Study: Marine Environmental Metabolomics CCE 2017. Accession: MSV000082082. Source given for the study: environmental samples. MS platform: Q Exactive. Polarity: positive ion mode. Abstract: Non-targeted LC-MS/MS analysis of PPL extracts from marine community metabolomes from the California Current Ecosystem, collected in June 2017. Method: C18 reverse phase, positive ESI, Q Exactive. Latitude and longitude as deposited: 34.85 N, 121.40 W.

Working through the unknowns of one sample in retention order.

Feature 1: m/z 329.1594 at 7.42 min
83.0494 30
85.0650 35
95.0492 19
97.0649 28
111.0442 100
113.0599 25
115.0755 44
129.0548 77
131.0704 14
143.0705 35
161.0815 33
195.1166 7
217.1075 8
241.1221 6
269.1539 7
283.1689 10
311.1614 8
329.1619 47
Low-mass fragments fit 143.0705 C7H11O3+, 131.0704 C6H11O3+, 129.0548 C6H9O3+, 115.0755 C6H11O2+, 113.0599 C6H9O2+, 111.0442 C6H7O2+, 97.0649 C6H9O+, 95.0492 C6H7O+, 85.0650 C5H9O+, 83.0494 C5H7O+. No formula scored well. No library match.

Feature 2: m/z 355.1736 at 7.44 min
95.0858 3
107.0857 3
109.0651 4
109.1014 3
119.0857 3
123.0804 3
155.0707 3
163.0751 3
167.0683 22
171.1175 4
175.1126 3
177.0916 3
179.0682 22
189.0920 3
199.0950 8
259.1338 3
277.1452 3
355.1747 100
Low-mass fragments fit 171.1175 C13H15+, 155.0707 C8H11O3+, 123.0804 C8H11O+, 119.0857 C9H11+, 109.1014 C8H13+, 109.0651 C7H9O+, 107.0857 C8H11+, 95.0858 C7H11+. No formula scored well. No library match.

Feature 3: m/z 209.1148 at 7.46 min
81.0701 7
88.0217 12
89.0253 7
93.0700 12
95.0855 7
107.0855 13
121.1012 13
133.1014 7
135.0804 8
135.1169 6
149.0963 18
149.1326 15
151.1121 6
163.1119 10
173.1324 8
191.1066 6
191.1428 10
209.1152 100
Low-mass fragments fit 135.0804 C9H11O+, 95.0855 C7H11+, 81.0701 C6H9+. No formula scored well. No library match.

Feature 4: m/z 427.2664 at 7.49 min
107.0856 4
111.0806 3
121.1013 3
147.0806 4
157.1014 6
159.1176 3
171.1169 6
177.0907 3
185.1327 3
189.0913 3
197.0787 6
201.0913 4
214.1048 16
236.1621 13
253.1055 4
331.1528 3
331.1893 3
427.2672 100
Low-mass fragments fit 171.1169 C13H15+, 159.1176 C12H15+, 157.1014 C12H13+, 121.1013 C9H13+, 111.0806 C7H11O+, 107.0856 C8H11+. No formula scored well. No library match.

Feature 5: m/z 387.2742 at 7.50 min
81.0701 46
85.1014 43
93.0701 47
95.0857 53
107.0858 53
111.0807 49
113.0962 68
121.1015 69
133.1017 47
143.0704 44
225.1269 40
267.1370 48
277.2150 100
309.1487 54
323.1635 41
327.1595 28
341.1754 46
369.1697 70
Low-mass fragments fit 143.0704 C7H11O3+, 133.1017 C10H13+, 121.1015 C9H13+, 113.0962 C7H13O+, 111.0807 C7H11O+, 107.0858 C8H11+, 95.0857 C7H11+, 93.0701 C7H9+, 85.1014 C6H13+, 81.0701 C6H9+. No formula scored well. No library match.

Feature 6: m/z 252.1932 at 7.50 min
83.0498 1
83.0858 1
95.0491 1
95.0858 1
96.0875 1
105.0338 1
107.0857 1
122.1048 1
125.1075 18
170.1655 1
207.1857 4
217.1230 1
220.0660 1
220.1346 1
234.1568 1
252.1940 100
Low-mass fragments fit 83.0858 C6H11+. No formula scored well. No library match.

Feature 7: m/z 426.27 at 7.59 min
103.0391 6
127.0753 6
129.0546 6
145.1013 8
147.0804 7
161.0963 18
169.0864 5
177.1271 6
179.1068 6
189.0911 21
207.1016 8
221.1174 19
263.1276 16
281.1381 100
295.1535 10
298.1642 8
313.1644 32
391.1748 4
Low-mass fragments fit 145.1013 C11H13+, 129.0546 C6H9O3+, 127.0753 C7H11O2+, 103.0391 C4H7O3+. No formula scored well. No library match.

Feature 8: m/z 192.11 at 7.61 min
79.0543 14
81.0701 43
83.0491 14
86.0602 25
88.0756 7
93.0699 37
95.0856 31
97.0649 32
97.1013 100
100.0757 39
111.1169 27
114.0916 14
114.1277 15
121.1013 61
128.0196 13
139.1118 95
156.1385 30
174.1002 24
Low-mass fragments fit 114.0916 C6H12NO+, 100.0757 C5H10NO+, 97.1013 C7H13+, 97.0649 C6H9O+, 95.0856 C7H11+, 93.0699 C7H9+, 88.0756 C4H10NO+, 86.0602 C4H8NO+, 83.0491 C5H7O+, 81.0701 C6H9+, 79.0543 C6H7+. No formula scored well. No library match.
